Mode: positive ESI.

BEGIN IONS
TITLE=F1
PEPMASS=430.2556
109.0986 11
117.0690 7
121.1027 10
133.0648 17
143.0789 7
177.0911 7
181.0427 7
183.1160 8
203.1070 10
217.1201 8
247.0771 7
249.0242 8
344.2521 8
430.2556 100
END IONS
Composition C23H37NNaO5+; not identified further. This ion alone may not settle the call. RT = 5.1 min

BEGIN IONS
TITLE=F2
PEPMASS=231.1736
105.0695 32 C8H9+
107.0487 44 C7H7O+
119.0849 22 C9H11+
132.0571 29 C9H8O+•
133.0641 100 C9H9O+
134.0687 13
135.0812 25
145.0644 23 C10H9O+
147.0786 98
148.0821 16
159.0777 22
161.0972 44
175.1119 16 C12H15O+
189.1282 13
END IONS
Best ion formula, uncertain: C16H23O+. Estimated probability 0.76. RT = 6.2 min

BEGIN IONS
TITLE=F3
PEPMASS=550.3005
120.0802 22 C8H10N+
160.0754 100 C10H10NO+
161.0781 14
170.0588 10 C11H8NO+
177.1017 11 C10H13N2O+
188.0703 69 C11H10NO2+
189.0719 9
205.0975 25 C11H13N2O2+
219.1483 42 C13H19N2O+
245.0944 10
247.1437 21 C14H19N2O2+
299.1399 9 C17H19N2O3+
304.1635 13 C16H22N3O3+
316.1639 15 C17H22N3O3+
END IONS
Ion C30H40N5O5+, likely [M+H]+ of C30H39N5O5; structure open. Estimated probability 0.81. RT = 5.8 min

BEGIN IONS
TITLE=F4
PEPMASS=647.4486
175.1084 3
207.0982 100 C10H16NaO3+
208.1016 11
247.1300 6 C13H20NaO3+
335.2180 19 C18H32NaO4+
336.2222 4
END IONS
Best ion formula, uncertain: C36H64NaO8+. Estimated probability 0.59. RT = 6.2 min

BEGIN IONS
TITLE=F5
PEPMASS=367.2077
135.0775 3
170.1151 5
195.0908 4
205.1188 6 C11H18NaO2+
207.0977 100 C10H16NaO3+
208.1004 12
221.1139 15 C11H18NaO3+
224.1277 13
233.1144 10 C12H18NaO3+
242.1345 5
247.0848 5
261.1081 5
279.1208 9 C13H20NaO5+
333.2054 10
END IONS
Tentatively the lipid FA 18:2;O4 (C18H32O6, [M+Na]+). Estimated probability 0.52. RT = 5.3 min

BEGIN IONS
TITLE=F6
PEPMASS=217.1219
107.0492 70 C7H7O+
119.0491 17 C8H7O+
120.0572 100 C8H8O+•
121.0603 16
133.0630 16
145.0647 29 C10H9O+
147.0446 14 C9H7O2+
147.0827 34
148.0866 33
161.0970 42
172.0906 15
174.0681 19 C11H10O2+•
189.0894 13
217.1214 29 precursor
END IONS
Best ion formula, uncertain: C14H17O2+. This scan alone may not settle the call. Estimated probability 0.90. RT = 5.3 min

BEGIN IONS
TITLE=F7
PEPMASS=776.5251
107.0895 3
171.1048 2 C12H13N+•
184.0660 6
253.2077 2
280.1660 3
291.1913 2
319.2214 2
344.1006 2
349.2370 3
375.2310 2
463.1642 2
465.2859 2
475.2106 2
776.5265 100 precursor
END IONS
Best ion formula, uncertain: C38H71N7NaO8+. This ion alone may not settle the call. Estimated probability 0.85. RT = 6.1 min

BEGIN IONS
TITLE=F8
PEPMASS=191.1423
103.0559 12
105.0679 6
107.0492 100 C7H7O+
108.0521 12
121.0640 28 C8H9O+
131.0871 3
133.0662 3
135.0790 5
149.0949 4
END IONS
Composition C13H19O+; not identified further. This scan alone may not settle the call. Estimated probability 0.98. RT = 5.2 min

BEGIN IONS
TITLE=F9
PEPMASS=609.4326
183.1489 29 C10H19N2O+
184.1504 5
197.1247 6 C5H17N4O4+
201.1572 14
211.1433 100 C11H19N2O2+
212.1475 9
310.2137 7
313.1778 7
315.1944 4 C20H27O3+
319.2249 6
324.2263 60 C17H30N3O3+
325.2291 14
409.2803 19 C21H37N4O4+
410.2875 8
END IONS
Ion C31H57N6O6+, likely [M+H]+ of C31H56N6O6; structure open. Estimated probability 0.80. RT = 6.1 min.
Structure candidates for C31H56N6O6 [M+H]+, most likely first: 0.12 CCC(C)C(NC(=O)C1CCCN1)C(=O)NC(CC(C)C)C(=O)NC(C)(C)C(=O)N1CCCC1C(=O)NC(CO)C(C)C | 0.88 something else

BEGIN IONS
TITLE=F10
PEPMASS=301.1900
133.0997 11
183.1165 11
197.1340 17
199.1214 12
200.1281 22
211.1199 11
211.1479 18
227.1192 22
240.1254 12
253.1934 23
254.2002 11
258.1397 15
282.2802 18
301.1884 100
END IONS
Best ion formula, uncertain: C18H25N2O2+. This scan alone may not settle the call. RT = 5.7 min

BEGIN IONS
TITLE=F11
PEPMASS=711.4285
205.1203 7 C11H18NaO2+
207.0986 100 C10H16NaO3+
208.1023 11
221.1138 25 C11H18NaO3+
222.1177 3
261.1095 3
279.1194 8 C13H20NaO5+
333.2031 28 C18H30NaO4+
334.2071 5
349.1986 3
367.2083 91 C18H32NaO6+
368.2108 19
369.2131 3
END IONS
Best ion formula, uncertain: C36H64NaO12+. Estimated probability 0.63. RT = 5.3 min

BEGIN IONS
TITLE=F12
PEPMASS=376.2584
126.0549 5 C6H8NO2+
208.1450 8
209.1276 30 C11H17N2O2+
210.1255 4
218.1295 11
274.1912 4 C16H24N3O+
275.1741 17 C16H23N2O2+
292.2029 42
293.1859 27 C16H25N2O3+
294.1868 3
302.1864 42 C17H24N3O2+
303.1871 6
358.2506 5
376.2585 100 precursor
END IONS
Tentatively CC(C)(C)C(=O)Nc1cc(NC(=O)C(C)(C)C)cc(NC(=O)C(C)(C)C)c1 (C21H33N3O3, [M+H]+). Likely class: Benzene and substituted derivatives. Estimated probability 0.70. RT = 5.2 min.
Structure candidates for C21H33N3O3 [M+H]+, most likely first: 0.70 CC(C)(C)C(=O)Nc1cc(NC(=O)C(C)(C)C)cc(NC(=O)C(C)(C)C)c1 | 0.30 something else

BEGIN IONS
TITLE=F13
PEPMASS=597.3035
95.0839 14
97.0671 7
107.0808 9
109.0693 7
119.0844 7 C9H11+
173.0961 7 C12H13O+
175.0340 6
261.1149 6
279.1130 7 C15H20O3P+
318.2996 11
329.1745 6
330.1778 6
337.2738 100 C21H37O3+
338.2771 40
END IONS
Tentatively the lipid LPI 18:2 (C27H49O12P, [M+H]+). This scan alone may not settle the call. Estimated probability 0.54. RT = 5.5 min

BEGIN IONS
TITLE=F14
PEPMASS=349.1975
233.1132 3
261.1089 100 C13H18NaO4+
262.1116 14
263.1215 11
END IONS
Best ion formula, uncertain: C18H30NaO5+. This ion alone may not settle the call. Estimated probability 0.73. RT = 5.3 min

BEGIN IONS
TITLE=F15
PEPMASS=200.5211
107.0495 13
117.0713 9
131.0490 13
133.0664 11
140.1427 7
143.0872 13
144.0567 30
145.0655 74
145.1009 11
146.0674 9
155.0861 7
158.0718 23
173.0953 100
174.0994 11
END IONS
No annotation. RT = 5.3 min

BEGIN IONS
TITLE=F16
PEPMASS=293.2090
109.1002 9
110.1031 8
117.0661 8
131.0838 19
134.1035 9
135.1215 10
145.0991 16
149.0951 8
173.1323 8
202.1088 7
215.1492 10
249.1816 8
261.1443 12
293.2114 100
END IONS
Composition C18H29O3+; not identified further. This scan alone may not settle the call. RT = 5.8 min

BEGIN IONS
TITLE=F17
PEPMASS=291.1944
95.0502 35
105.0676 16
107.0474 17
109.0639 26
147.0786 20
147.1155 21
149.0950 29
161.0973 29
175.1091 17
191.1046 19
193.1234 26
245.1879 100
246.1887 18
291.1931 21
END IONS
Best ion formula, uncertain: C18H27O3+. RT = 5.5 min

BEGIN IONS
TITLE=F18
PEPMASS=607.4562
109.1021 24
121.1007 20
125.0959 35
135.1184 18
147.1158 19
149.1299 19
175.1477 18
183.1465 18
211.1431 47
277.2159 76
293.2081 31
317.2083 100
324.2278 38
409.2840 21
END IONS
Composition C36H63O7+; not identified further. This ion alone may not settle the call. RT = 6.2 min

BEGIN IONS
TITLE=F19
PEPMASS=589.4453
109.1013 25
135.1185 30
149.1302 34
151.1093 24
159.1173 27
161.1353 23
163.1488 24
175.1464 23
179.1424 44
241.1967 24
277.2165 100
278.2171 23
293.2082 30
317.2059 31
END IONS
Composition C36H61O6+; not identified further. This scan alone may not settle the call. RT = 6.2 min

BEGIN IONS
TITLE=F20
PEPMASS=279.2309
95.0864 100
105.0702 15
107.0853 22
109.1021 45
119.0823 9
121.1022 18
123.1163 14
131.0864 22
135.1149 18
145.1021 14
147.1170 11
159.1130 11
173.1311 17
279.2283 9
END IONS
Composition C18H31O2+; not identified further. This scan alone may not settle the call. RT = 6.0 min

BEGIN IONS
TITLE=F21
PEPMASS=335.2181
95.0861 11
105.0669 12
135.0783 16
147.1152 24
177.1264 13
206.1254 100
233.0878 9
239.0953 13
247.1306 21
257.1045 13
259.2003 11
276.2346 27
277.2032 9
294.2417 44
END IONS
Best ion formula, uncertain: C18H32NaO4+. This scan alone may not settle the call. Some main peaks are unassigned, so the spectrum may be mixed. RT = 6.1 min

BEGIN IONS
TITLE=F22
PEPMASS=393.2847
209.1294 6
292.2009 9 C16H26N3O2+
293.1876 8
302.1855 17 C19H26O3+•
376.2585 100 C21H34N3O3+
377.2603 21
END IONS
Tentatively CC(C)(C)C(=O)Nc1cc(NC(=O)C(C)(C)C)cc(NC(=O)C(C)(C)C)c1 (C21H33N3O3, [M+NH4]+). Estimated probability 0.67. RT = 5.2 min.
Structure candidates for C21H33N3O3 [M+NH4]+, most likely first: 0.67 CC(C)(C)C(=O)Nc1cc(NC(=O)C(C)(C)C)cc(NC(=O)C(C)(C)C)c1 | 0.05 N-[3,5-bis(2-methylbutanoylamino)phenyl]-2-methylbutanamide, CCC(C)C(=O)Nc1cc(NC(=O)C(C)CC)cc(NC(=O)C(C)CC)c1 | 0.28 something else

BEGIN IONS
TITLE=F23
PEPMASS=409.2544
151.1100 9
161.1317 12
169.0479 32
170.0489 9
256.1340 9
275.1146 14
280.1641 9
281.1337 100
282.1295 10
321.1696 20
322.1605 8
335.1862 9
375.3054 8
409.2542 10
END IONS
Low-mass fragments fit 161.1317 C12H17+. RT = 5.8 min

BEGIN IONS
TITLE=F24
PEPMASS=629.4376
207.0990 17 C10H16NaO3+
317.2073 100 C18H30NaO3+
318.2114 19
319.2155 3
335.2169 3
351.1847 4
END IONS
Best ion formula, uncertain: C36H62NaO7+. This ion alone may not settle the call. Estimated probability 0.63. RT = 6.2 min

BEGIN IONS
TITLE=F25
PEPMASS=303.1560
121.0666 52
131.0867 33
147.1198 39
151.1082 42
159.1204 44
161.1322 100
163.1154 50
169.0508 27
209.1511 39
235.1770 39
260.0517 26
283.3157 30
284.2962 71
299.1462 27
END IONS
Composition C16H24NaO4+; not identified further. RT = 5.5 min

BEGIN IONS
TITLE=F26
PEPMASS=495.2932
102.0557 4
121.0633 4 C6H7N3+•
142.0745 3
161.1273 3 C7H17N2O2+
182.1151 3 C8H17NNaO2+
184.0709 4 C7H10N3O3+
211.0083 3
243.1404 3
259.0985 3
313.2734 26 C19H37O3+
324.2213 4
467.3064 7
476.0723 3
495.2921 100 precursor
END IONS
Best ion formula, uncertain: C26H40N4NaO4+. This ion alone may not settle the call. Estimated probability 0.75. RT = 5.9 min

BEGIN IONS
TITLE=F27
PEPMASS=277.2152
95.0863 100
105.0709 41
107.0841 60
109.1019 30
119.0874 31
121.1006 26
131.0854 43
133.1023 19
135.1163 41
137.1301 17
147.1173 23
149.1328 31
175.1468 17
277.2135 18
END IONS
Composition C18H29O2+; not identified further. This scan alone may not settle the call. RT = 6.2 min

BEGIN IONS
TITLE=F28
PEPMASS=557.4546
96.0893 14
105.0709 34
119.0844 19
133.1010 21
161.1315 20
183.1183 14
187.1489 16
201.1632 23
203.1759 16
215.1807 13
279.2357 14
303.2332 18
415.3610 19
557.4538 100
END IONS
Best ion formula, uncertain: C36H61O4+. RT = 6.1 min

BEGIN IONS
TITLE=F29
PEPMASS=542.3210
95.0841 6
107.0876 6
146.9807 89 C2H5NaO4P+
147.1192 4
161.1308 4
184.0722 15
263.2347 4
264.2368 6
337.2711 100
338.2764 17
359.2533 5 C21H36NaO3+
483.2476 36 C23H41NaO7P+
484.2502 16
542.3201 12 precursor
END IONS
Ion C26H50NNaO7P+, likely [M+Na]+ of C26H50NO7P; structure open. Estimated probability 0.96. RT = 5.7 min

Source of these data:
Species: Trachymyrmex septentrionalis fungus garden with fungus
MS platform: maXis
Material: fungus garden
Strain: JKS1884
Extract: dichloromethane-methanol 2:1
Method: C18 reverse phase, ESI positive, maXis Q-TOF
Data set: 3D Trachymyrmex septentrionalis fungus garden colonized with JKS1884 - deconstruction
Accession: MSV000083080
